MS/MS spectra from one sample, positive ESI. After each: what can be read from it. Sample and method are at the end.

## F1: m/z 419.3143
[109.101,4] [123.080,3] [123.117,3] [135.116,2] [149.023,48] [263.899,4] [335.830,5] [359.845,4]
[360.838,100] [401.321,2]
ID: C26H43O4+; most likely C26H42O4 as [M+H]+. No structure assigned. Some main peaks are unassigned, so the spectrum may be mixed. Retention time: 83.5 min.

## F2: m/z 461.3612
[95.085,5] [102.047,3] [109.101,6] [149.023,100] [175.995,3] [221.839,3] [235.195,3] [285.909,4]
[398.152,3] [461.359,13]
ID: C29H49O4+; most likely C29H48O4 as [M+H]+. No structure assigned. Likely class: Benzene and substituted derivatives. Confidence 0.89. Retention time: 83.6 min.
Possible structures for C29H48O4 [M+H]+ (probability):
- 1-O-decyl 2-O-undecyl benzene-1,2-dicarboxylate, CCCCCCCCCCCOC(=O)c1ccccc1C(=O)OCCCCCCCCCC (0.19)
- 2-henicosoxycarbonylbenzoic acid, CCCCCCCCCCCCCCCCCCCCCOC(=O)c1ccccc1C(=O)O (0.07)
- 1-O-decyl 2-O-(9-methyldecyl) benzene-1,2-dicarboxylate, CCCCCCCCCCOC(=O)c1ccccc1C(=O)OCCCCCCCCC(C)C (0.03)
- other (0.71)
Annotated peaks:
- 95.085 C7H11+
- 109.101 C8H13+
- 149.023 C8H5O3+
- 461.359 C29H49O4+ precursor

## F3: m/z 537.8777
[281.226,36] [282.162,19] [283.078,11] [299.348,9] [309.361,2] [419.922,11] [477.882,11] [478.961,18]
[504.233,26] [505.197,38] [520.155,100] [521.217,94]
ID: Likely inorganic or metal-containing ion. This scan alone may not settle the call. Confidence 0.78. Retention time: 83.6 min.

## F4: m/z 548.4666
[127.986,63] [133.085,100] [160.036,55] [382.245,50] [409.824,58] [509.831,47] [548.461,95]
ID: Tentative composition C34H62NO4+. This scan alone may not settle the call. Retention time: 83.6 min.

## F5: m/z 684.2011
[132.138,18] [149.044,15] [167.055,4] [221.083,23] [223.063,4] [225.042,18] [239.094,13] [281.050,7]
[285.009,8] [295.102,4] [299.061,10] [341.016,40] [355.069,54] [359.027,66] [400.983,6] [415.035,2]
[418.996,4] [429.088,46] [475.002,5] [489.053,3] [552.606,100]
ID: Likely siloxane background ion. Confidence 0.95. Retention time: 83.8 min.

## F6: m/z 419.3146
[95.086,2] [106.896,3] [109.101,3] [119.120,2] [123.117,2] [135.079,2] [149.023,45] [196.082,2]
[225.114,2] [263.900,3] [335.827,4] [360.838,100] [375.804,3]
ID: C26H43O4+; most likely C26H42O4 as [M+H]+. No structure assigned. Some main peaks are unassigned, so the spectrum may be mixed. Retention time: 84.6 min.

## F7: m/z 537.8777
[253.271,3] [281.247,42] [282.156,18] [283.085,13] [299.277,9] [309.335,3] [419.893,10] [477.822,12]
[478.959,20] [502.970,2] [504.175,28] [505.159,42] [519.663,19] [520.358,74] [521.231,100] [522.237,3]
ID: Likely inorganic or metal-containing ion. This scan alone may not settle the call. Confidence 0.78. Retention time: 84.7 min.

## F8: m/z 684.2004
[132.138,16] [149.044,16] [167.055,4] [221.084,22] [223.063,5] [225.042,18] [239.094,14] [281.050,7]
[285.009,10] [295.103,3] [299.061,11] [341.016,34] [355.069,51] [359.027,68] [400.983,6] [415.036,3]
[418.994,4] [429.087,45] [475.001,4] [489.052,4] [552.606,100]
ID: Likely siloxane background ion. Confidence 0.95. Retention time: 84.9 min.

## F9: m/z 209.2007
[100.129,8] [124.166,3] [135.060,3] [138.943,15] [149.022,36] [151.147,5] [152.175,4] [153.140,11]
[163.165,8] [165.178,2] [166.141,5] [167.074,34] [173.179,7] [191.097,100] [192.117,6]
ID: The ion is C13H25N2+. This scan alone may not settle the call. Some main peaks are unassigned, so the spectrum may be mixed. Retention time: 84.9 min.

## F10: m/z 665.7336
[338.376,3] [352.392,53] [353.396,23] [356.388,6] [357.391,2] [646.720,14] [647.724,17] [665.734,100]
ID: Likely inorganic or metal-containing ion. This scan alone may not settle the call. Confidence 0.78. Retention time: 85.3 min.

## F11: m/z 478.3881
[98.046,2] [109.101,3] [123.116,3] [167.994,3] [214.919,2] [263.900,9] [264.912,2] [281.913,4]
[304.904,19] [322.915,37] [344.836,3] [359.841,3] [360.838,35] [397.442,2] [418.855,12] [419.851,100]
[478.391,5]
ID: Tentative composition C29H52NO4+. This scan alone may not settle the call. Some main peaks are unassigned, so the spectrum may be mixed. Retention time: 85.6 min.

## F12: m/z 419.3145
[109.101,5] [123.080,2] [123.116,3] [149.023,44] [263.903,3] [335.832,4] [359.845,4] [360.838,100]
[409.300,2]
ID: C26H43O4+; most likely C26H42O4 as [M+H]+. No structure assigned. Some main peaks are unassigned, so the spectrum may be mixed. Retention time: 85.7 min.

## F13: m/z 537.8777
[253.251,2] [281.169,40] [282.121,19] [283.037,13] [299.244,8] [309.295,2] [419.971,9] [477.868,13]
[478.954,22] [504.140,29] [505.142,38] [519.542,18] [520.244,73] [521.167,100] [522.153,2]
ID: Likely inorganic or metal-containing ion. This scan alone may not settle the call. Confidence 0.78. Retention time: 85.8 min.

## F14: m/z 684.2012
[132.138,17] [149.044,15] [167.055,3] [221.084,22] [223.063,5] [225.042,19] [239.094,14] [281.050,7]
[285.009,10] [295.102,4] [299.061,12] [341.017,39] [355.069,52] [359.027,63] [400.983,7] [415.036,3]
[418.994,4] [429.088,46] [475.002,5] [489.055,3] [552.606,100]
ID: Likely siloxane background ion. Confidence 0.95. Retention time: 86.0 min.

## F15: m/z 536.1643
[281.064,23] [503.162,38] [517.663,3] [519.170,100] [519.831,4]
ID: Likely siloxane background ion. This scan alone may not settle the call. Confidence 0.93. Retention time: 86.1 min.

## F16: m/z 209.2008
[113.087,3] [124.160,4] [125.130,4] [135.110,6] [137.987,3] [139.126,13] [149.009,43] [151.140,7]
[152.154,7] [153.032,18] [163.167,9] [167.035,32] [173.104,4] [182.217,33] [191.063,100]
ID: The ion is C13H25N2+. This scan alone may not settle the call. Some main peaks are unassigned, so the spectrum may be mixed. Retention time: 86.2 min.

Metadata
Sample origin: Homo sapiens
Acquired on: LTQ Orbitrap Velos
Method: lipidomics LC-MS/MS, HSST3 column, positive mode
Treatment: mock infection (control)
Time: 24 h
Material: primary lung fibroblasts
Data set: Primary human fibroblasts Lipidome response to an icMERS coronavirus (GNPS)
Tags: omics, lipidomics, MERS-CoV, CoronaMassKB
